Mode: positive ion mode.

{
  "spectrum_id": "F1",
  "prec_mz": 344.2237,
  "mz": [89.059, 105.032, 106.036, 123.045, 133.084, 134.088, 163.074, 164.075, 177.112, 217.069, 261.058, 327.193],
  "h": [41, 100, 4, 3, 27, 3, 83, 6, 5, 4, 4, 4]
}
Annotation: Ion formula probably C18H34NO3S+. Another ion of the same compound would help confirm this. Retention time: 2.6 min.

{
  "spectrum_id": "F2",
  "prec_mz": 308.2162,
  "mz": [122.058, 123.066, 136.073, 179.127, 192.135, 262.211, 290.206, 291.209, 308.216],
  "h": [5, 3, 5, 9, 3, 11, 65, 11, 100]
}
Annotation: Mass differences fit H2O to 290.206, CH2O2 to 262.211. No confident formula. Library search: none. Retention time: 4.2 min.

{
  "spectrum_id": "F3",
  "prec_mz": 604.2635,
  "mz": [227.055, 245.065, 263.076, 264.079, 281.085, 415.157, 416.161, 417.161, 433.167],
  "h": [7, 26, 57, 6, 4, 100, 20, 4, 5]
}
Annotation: Tentative formulas, best first: C27H42NO14+, score 0.17. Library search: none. Retention time: 3.5 min.

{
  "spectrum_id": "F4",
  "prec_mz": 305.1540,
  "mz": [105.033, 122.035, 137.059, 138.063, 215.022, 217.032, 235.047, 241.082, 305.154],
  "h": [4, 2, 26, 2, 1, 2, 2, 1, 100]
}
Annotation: [M+Na]+ of C12H26O7; best candidate, uncertain: Hexaethylene glycol, OCCOCCOCCOCCOCCOCCO. Another ion of the same compound would help confirm this. Retention time: 2.0 min.

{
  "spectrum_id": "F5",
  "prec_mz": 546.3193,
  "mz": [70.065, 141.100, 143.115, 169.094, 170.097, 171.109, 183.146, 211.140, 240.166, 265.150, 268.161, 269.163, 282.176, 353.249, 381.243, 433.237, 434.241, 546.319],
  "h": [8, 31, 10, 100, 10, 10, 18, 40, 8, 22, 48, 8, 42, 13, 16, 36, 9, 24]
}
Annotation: Small ions: 70.065 C4H8N+. No confident formula. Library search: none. Retention time: 3.7 min.

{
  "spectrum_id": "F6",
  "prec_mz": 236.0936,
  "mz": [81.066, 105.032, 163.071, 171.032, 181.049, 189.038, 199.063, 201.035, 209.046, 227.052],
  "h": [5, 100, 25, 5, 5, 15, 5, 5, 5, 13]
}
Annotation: Tentative formulas, best first: C12H14NO4+, score 0.33. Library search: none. Retention time: 4.9 min.

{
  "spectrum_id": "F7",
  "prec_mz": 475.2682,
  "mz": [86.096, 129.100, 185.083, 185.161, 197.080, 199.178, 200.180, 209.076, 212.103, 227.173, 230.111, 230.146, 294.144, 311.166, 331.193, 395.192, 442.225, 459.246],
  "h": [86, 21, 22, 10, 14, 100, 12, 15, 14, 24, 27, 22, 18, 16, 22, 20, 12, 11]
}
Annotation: Small ions: 86.096 C5H12N+. Commonly read as 86.096 (leucine or isoleucine immonium), though other structures fit. No confident formula. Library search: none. Retention time: 2.6 min.

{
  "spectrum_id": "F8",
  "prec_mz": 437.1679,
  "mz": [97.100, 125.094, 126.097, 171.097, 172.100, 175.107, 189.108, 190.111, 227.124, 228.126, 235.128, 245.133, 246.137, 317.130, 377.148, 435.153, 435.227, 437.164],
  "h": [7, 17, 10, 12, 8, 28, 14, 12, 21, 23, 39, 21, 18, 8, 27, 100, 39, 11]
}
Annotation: Mass differences fit C2H4O2 to 377.148. Small ions: 97.100 C7H13+. No confident formula. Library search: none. Retention time: 4.8 min.

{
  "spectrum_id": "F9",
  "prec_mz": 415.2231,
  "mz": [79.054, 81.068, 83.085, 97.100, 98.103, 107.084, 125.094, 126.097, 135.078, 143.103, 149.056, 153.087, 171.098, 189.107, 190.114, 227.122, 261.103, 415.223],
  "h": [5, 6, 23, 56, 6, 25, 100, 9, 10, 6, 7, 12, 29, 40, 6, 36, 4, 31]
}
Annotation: Small ions: 97.100 C7H13+, 83.085 C6H11+. No confident formula. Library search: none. Retention time: 4.8 min.

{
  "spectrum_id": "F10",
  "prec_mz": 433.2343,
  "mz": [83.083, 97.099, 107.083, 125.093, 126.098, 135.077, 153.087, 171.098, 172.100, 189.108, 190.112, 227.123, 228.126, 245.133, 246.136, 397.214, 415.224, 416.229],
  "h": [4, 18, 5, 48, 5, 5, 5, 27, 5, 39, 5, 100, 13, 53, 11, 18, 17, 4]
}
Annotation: Mass differences fit H2O to 415.224, 2 H2O to 397.214. No confident formula. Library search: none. Retention time: 4.9 min.

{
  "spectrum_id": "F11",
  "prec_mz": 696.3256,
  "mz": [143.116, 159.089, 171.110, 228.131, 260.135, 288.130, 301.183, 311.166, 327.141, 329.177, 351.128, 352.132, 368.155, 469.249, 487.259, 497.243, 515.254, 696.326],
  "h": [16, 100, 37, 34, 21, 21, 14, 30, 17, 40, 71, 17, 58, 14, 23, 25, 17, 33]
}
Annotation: No confident formula. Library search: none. Retention time: 3.3 min.

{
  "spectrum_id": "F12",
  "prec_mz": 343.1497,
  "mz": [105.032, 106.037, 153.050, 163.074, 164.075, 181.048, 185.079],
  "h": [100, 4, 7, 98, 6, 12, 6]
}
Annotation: [M+H]+ of C20H22O5; best candidate, uncertain: Di(propylene glycol) dibenzoate, CC(COCC(C)OC(=O)c1ccccc1)OC(=O)c1ccccc1. Likely class: Benzene and substituted derivatives. Retention time: 2.3 min.
Possible structures for C20H22O5 [M+H]+ (probability): Di(propylene glycol) dibenzoate, CC(COCC(C)OC(=O)c1ccccc1)OC(=O)c1ccccc1 (0.60) | 2-(2-benzoyloxypropoxy)propyl benzoate, CC(COC(=O)c1ccccc1)OCC(C)OC(=O)c1ccccc1 (0.11) | 3-(3-benzoyloxypropoxy)propyl benzoate, O=C(OCCCOCCCOC(=O)c1ccccc1)c1ccccc1 (0.10) | 2-(1-benzoyloxypropan-2-yloxy)propyl benzoate, CC(COC(=O)c1ccccc1)OC(C)COC(=O)c1ccccc1 (0.09) | none of these (0.10)

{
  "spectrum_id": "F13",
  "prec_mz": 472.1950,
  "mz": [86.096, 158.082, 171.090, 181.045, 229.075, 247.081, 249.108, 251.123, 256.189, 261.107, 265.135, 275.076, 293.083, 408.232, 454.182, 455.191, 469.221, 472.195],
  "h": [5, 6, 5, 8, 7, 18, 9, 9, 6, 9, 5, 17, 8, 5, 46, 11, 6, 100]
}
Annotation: Mass differences fit H2O to 454.182. Small ions: 86.096 C5H12N+. Tentative formulas, best first: C20H30N3O10+, score 0.30. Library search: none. Retention time: 3.3 min.

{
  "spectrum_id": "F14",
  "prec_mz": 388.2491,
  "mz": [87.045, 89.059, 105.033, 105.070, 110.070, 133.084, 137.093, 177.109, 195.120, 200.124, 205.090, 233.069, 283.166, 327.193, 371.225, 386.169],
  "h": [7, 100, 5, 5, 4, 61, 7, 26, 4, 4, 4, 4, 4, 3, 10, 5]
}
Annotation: Small ions: 89.059 C4H9O2+, 87.045 C4H7O2+. Commonly read as 89.059 (polyethylene glycol unit), though other structures fit. No confident formula. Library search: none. Retention time: 2.8 min.

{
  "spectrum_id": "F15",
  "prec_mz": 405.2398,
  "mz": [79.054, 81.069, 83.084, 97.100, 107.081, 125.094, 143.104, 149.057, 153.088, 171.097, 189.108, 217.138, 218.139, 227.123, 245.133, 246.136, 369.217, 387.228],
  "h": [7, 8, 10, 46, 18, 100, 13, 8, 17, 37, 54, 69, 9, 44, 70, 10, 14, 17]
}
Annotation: Mass differences fit H2O to 387.228, 2 H2O to 369.217. Small ions: 97.100 C7H13+. No confident formula. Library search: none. Retention time: 4.7 min.

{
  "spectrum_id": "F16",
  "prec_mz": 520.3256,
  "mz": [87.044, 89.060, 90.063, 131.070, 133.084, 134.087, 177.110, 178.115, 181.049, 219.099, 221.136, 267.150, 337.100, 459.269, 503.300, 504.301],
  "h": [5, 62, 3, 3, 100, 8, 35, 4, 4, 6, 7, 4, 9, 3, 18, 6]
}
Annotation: Mass differences fit NH3 to 503.300. Small ions: 89.060 C4H9O2+, 87.044 C4H7O2+. Commonly read as 89.060 (polyethylene glycol unit), though other structures fit. No confident formula. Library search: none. Retention time: 3.2 min.

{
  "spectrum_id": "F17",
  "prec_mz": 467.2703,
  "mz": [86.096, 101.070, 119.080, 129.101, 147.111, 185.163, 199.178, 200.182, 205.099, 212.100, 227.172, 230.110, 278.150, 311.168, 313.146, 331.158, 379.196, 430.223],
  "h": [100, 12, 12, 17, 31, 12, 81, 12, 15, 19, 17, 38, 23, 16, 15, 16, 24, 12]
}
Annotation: Small ions: 101.070 C4H9N2O+, 86.096 C5H12N+. Commonly read as 86.096 (leucine or isoleucine immonium), though other structures fit. No confident formula. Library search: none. Retention time: 2.9 min.

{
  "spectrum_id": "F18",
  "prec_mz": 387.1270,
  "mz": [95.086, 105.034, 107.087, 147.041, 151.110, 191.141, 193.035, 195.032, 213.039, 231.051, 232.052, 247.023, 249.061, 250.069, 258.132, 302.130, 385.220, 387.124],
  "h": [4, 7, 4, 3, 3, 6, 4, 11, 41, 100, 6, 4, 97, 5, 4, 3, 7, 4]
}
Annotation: No confident formula. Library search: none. Retention time: 3.0 min.

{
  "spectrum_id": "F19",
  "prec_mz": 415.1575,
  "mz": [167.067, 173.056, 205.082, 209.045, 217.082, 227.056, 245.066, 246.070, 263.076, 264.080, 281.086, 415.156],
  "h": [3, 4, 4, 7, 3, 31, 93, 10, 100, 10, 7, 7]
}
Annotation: No confident formula. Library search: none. Retention time: 3.5 min.

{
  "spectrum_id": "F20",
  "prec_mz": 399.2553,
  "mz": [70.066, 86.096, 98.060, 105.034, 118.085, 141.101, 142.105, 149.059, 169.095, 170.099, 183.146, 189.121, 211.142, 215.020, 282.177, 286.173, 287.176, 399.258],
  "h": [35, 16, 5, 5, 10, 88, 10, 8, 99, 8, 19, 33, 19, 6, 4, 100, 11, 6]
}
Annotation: C19H35N4O5+; most likely C19H34N4O5 as [M+H]+. No structure assigned. Retention time: 2.9 min.

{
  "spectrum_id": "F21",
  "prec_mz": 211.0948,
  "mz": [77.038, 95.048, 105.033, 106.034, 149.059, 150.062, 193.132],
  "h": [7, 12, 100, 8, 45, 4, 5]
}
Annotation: [M+H]+ of C11H14O4, probably 2-(2-Hydroxyethoxy)ethyl benzoate, O=C(OCCOCCO)c1ccccc1. Retention time: 1.8 min.
Possible structures for C11H14O4 [M+H]+ (probability): 2-(2-Hydroxyethoxy)ethyl benzoate, O=C(OCCOCCO)c1ccccc1 (0.75) | none of these (0.25)

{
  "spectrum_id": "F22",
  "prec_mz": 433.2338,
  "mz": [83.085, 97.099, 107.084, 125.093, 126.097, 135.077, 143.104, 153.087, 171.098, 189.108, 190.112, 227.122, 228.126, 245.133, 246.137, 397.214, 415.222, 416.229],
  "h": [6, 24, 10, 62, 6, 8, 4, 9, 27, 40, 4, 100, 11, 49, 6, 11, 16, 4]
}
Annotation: Mass differences fit H2O to 415.222, 2 H2O to 397.214. Small ions: 83.085 C6H11+. No confident formula. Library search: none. Retention time: 4.9 min.

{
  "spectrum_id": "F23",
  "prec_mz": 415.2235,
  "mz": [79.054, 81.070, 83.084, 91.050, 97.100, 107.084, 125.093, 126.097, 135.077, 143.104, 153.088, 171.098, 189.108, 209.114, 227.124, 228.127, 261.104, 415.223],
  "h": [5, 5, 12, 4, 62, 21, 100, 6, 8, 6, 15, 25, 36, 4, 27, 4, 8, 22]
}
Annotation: Small ions: 97.100 C7H13+, 83.084 C6H11+. No confident formula. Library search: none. Retention time: 4.8 min.

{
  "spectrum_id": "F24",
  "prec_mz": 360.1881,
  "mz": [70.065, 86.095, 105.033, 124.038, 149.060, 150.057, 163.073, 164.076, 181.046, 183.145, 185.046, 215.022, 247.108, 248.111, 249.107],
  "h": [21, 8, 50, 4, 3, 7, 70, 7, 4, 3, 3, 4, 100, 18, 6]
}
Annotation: C19H26N3O4+; most likely C19H25N3O4 as [M+H]+. No structure assigned. A better scan would help confirm this. Retention time: 2.8 min.
Possible structures for C19H25N3O4 [M+H]+ (probability): Pro-Phe-Pro, O=C(NC(Cc1ccccc1)C(=O)N1CCCC1C(=O)O)C1CCCN1 (0.41) | Phe-Pro-Pro, NC(Cc1ccccc1)C(=O)N1CCCC1C(=O)N1CCCC1C(=O)O (0.06) | none of these (0.53)

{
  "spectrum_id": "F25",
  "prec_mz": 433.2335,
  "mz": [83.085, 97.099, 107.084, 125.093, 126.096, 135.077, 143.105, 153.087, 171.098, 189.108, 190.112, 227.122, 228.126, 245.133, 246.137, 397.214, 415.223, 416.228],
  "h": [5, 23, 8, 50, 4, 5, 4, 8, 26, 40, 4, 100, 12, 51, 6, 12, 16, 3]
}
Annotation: Mass differences fit H2O to 415.223, 2 H2O to 397.214. Small ions: 83.085 C6H11+. No confident formula. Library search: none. Retention time: 4.9 min.

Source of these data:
Sample origin: Homo sapiens
Acquired on: maXis
Study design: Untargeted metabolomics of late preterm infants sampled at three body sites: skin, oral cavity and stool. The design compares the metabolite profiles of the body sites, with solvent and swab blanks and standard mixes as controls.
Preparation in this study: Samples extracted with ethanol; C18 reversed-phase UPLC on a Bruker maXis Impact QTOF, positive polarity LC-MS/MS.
Material: oral cavity swab
Method: C18 RP-UPLC maXis Impact positive mode
Clinical group: healthy late preterm infant
Keywords: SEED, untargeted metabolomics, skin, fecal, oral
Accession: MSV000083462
